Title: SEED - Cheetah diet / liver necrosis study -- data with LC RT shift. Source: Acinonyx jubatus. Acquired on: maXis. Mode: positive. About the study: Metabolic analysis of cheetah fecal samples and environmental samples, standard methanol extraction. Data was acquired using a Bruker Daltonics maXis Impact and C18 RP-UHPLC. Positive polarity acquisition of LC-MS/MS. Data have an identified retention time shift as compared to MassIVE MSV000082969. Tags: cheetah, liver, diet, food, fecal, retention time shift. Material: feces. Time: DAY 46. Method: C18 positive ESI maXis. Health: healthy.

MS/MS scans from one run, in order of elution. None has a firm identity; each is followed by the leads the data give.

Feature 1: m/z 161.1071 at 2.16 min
91.054	7 = C7H7+ (loss of C3H6N2)
103.054	6 = C8H7+ (loss of C2H6N2)
115.054	17 = C9H7+ (loss of CH6N2)
117.068	19
127.054	6
128.048	6
143.073	37 = C10H9N+•
144.081	100 = C10H10N+ (loss of NH3)
145.084	13
155.059	5
Which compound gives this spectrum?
Likely Tryptamine, NCCc1c[nH]c2ccccc12 (C10H12N2, [M+H]+). Class: Indoles and derivatives.
Candidates for C10H12N2 [M+H]+, with the chance of each: Tryptamine, NCCc1c[nH]c2ccccc12, p=0.83 | other, p=0.17

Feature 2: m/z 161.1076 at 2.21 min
91.054	9 = C7H7+ (loss of C3H6N2)
103.055	6 = C8H7+ (loss of C2H6N2)
115.054	23 = C9H7+ (loss of CH6N2)
117.069	29
127.054	6
142.066	5
143.073	50 = C10H9N+•
144.081	100 = C10H10N+ (loss of NH3)
145.084	12
155.061	6
Best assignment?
Likely Tryptamine, NCCc1c[nH]c2ccccc12 (C10H12N2, [M+H]+). Class: Indoles and derivatives.
Candidates for C10H12N2 [M+H]+, with the chance of each: Tryptamine, NCCc1c[nH]c2ccccc12, p=0.83 | other, p=0.17

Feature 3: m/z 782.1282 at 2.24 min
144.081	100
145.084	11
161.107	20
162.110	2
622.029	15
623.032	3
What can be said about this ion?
By mass alone: 161.107 C10H13N2+, 144.081 C10H10N+. Formula: undetermined. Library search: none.

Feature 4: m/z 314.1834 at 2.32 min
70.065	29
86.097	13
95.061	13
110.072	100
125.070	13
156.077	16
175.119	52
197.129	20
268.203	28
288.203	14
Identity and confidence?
By mass alone: 110.072 C5H8N3+, 86.097 C5H12N+, 70.065 C4H8N+. Often a marker: 110.072 (histidine immonium), 70.065 (proline immonium); isomers are possible. Formula: undetermined. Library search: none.

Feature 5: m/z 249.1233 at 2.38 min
143.074	22 = C10H9N+•
144.080	100 = C10H10N+
154.065	19 = C11H8N+ (loss of C2H9NO3)
158.097	63 = C11H12N+ (loss of C2H5NO3)
168.081	90 = C12H10N+ (loss of CH7NO3)
169.088	17 = C12H11N+•
172.076	57 = C11H10NO+ (loss of C2H7NO2)
196.076	29 = C13H10NO+ (loss of 2 H2O + NH3)
214.087	27 = C13H12NO2+ (loss of H2O + NH3)
232.099	18
Annotation?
Ion C13H17N2O3+, likely [M+H]+ of C13H16N2O3; structure open.
Candidates for C13H16N2O3 [M+H]+, with the chance of each: 2-amino-3-[2-(2-hydroxyethyl)-1H-indol-3-yl]propanoic acid, NC(Cc1c(CCO)[nH]c2ccccc12)C(=O)O, p=0.26 | NC(CC12COCC1Nc1ccccc12)C(=O)O, p=0.06 | NC(CC12CCOC1Nc1ccccc12)C(=O)O, p=0.04 | NC(CC12OCCC1Nc1ccccc12)C(=O)O, p=0.04 | other, p=0.60

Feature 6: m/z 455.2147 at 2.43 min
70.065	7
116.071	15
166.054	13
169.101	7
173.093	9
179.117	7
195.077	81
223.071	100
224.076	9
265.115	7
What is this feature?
By mass alone: 169.101 C13H13+, 116.071 C5H10NO2+, 70.065 C4H8N+. Formula: undetermined. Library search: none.

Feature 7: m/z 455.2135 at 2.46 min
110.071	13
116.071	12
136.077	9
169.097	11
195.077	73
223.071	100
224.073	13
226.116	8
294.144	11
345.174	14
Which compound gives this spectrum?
By mass alone: 169.097 C8H13N2O2+, 116.071 C5H10NO2+, 110.071 C5H8N3+. Formula: undetermined. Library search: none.

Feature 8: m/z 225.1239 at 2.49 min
82.067	6
84.081	15 = C5H10N+
97.968	6
107.067	6
134.097	100 = C9H12N+ (loss of C2H5NO3)
161.107	14 = C10H13N2+ (loss of CH2O2 + H2O)
What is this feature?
Ion formula probably C11H17N2O3+.
